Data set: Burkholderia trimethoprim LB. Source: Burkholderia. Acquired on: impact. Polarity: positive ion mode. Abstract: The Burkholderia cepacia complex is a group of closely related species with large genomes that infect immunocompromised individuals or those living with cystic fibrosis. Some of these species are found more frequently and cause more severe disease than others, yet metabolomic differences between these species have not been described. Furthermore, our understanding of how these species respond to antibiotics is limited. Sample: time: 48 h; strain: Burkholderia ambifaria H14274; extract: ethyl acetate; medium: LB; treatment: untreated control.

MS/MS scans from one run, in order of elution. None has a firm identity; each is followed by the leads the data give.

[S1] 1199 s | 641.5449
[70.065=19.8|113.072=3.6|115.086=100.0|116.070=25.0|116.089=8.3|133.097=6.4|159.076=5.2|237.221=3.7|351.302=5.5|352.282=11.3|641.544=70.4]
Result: Likely formula C37H72N2O6 ([M+H]+, ion C37H73N2O6+). Likely class: Carboxylic acids and derivatives. (p = 0.84).
Fragment ions: 641.544: C37H73N2O6+ (precursor); 351.302: C21H39N2O2+; 159.076: C6H11N2O3+; 133.097: C5H13N2O2+; 116.070: C5H10NO2+; 115.086: C5H11N2O+; 70.065: C4H8N+

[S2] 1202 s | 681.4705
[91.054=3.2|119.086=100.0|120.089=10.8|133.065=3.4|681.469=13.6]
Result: Ion formula probably C42H65O7+. This ion alone may not settle the call. (p = 0.67).
Fragment ions: 681.469: C42H65O7+ (precursor); 119.086: C9H11+

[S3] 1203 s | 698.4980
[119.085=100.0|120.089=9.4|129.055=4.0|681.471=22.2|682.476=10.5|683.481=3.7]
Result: Likely formula C42H64O7 ([M+NH4]+, ion C42H68NO7+). (p = 0.72).
Chance of each structure for C42H64O7 [M+NH4]+: 0.33 CCCCCCCCCCCCCCCCCC(=O)OCC(O)C1OC(c2ccc(C)c(C)c2)OC2COC(c3ccc(C)c(C)c3)OC21; 0.67 something else
Fragment ions: 681.471: C42H65O7+ (NH3 lost); 129.055: C6H9O3+; 119.085: C9H11+

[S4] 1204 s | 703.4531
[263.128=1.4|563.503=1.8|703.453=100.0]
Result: Ion formula probably C42H64NaO7+. This ion alone may not settle the call.

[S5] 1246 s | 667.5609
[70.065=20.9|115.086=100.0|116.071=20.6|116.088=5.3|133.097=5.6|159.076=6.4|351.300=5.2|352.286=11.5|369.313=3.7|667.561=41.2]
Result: Likely formula C39H74N2O6 ([M+H]+, ion C39H75N2O6+). Likely class: Carboxylic acids and derivatives. (p = 0.88).
Chance of each structure for C39H74N2O6 [M+H]+: 0.11 CCCCCCC=CCCCCCCCC(O)CC(=O)OC(CCCCCCCCCCCCC)CC(=O)NC(CCCN)C(=O)O (in silico); 0.89 something else
Fragment ions: 667.561: C39H75N2O6+ (precursor); 352.286: C21H38NO3+; 351.300: C21H39N2O2+; 159.076: C6H11N2O3+; 133.097: C5H13N2O2+; 116.071: C5H10NO2+; 115.086: C5H11N2O+; 70.065: C4H8N+

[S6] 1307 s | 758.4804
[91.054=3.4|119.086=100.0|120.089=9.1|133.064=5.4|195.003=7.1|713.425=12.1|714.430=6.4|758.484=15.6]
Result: Mass differences fit C2H7N to 713.425. Fragments with one fitting formula: 119.086 C9H11+.

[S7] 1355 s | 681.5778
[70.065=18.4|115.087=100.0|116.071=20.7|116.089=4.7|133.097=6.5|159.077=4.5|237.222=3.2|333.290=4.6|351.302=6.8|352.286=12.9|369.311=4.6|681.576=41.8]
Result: Tentatively CCCCCCCCCCCCCC(CC(=O)NC(CCCN)C(=O)O)OC(=O)CC(O)CCCCCCCC1CC1CCCCCC or a related isomer (C40H76N2O6, [M+H]+). (p = 0.53).
Chance of each structure for C40H76N2O6 [M+H]+: 0.30 CCCCCCCCCCCCCC(CC(=O)NC(CCCN)C(=O)O)OC(=O)C(O)CCCCCCCCC1CC1CCCCCC; 0.30 CCCCCCCCCCCCCC(CC(=O)NC(CCCN)C(=O)O)OC(=O)CC(O)CCCCCCCC1CC1CCCCCC; 0.40 something else
Fragment ions: 681.576: C40H77N2O6+ (precursor); 369.311: C21H41N2O3+; 352.286: C21H38NO3+; 351.302: C21H39N2O2+; 333.290: C21H37N2O+; 159.077: C6H11N2O3+; 133.097: C5H13N2O2+; 116.071: C5H10NO2+; 115.087: C5H11N2O+; 70.065: C4H8N+

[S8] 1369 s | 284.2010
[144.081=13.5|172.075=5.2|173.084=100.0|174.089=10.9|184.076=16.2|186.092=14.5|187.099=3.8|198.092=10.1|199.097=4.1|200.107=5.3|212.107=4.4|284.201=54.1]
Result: Tentatively 3-methyl-2-[(E)-non-2-enyl]-1H-quinolin-4-one, CCCCCCC=CCc1[nH]c2ccccc2c(=O)c1C (C19H25NO, [M+H]+). Likely class: Quinolines and derivatives. (p = 0.62).
Chance of each structure for C19H25NO [M+H]+: 0.62 3-methyl-2-[(E)-non-2-enyl]-1H-quinolin-4-one, CCCCCCC=CCc1[nH]c2ccccc2c(=O)c1C; 0.06 2-methyl-3-[(Z)-non-2-enyl]-1H-quinolin-4-one, CCCCCCC=CCc1c(C)[nH]c2ccccc2c1=O; 0.32 something else
Fragment ions: 284.201: C19H26NO+ (precursor); 212.107: C14H14NO+ (C5H12 lost); 200.107: C13H14NO+ (C6H12 lost); 198.092: C13H12NO+ (C6H14 lost); 186.092: C12H12NO+ (C7H14 lost); 184.076: C12H10NO+ (C7H16 lost); 173.084: C11H11NO+•; 172.075: C11H10NO+ (C8H16 lost); 144.081: C10H10N+ (C9H16O lost)
